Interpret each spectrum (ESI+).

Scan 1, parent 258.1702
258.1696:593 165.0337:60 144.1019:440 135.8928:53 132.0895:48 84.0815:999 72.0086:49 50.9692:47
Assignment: Likely formula C13H23NO4 ([M+H]+, ion C13H24NO4+). Retention time: 1.4 min.
Candidates for C13H23NO4 [M+H]+, with the chance of each: C=C(C)CC(NC(=O)C(O)CC(C)C)C(=O)OC (9%) | COC(=O)C(CC1CC1)NC(=O)C(O)CC(C)C (3%) | other (88%)

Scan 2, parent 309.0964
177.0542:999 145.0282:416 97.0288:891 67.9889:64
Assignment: Neutral losses: C5H8O4 to 177.0542. The ion is C15H17O7+. Class: Cinnamic acids and derivatives. Retention time: 1.4 min.
Candidates, with the chance of each: 5-O-(trans-feruloyl)-arabinofuranose, COc1cc(C=CC(=O)OCC2OC(O)C(O)C2O)ccc1O as [M+H-H2O]+ (21%) | COc1cc(C=CC(=O)OCC2OC(=O)CC2O)ccc1O as [M+H]+ (4%) | other (75%)

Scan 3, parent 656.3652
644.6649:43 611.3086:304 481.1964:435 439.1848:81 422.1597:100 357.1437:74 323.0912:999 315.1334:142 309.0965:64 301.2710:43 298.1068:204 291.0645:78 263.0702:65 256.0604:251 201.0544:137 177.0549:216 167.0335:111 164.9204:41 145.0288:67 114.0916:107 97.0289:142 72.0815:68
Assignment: Neutral losses: C2H7N to 611.3086. By mass alone: 97.0289 C5H5O2+, 72.0815 C4H10N+. Candidate ion formulas, none certain: C33H54NO12+ 0.26. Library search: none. Retention time: 1.4 min.

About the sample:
Organism: Solanum tuberosum
Acquired on: Orbitrap
Extract: methanol with 1% acetic acid
Material: tuber skin (periderm)
Accession: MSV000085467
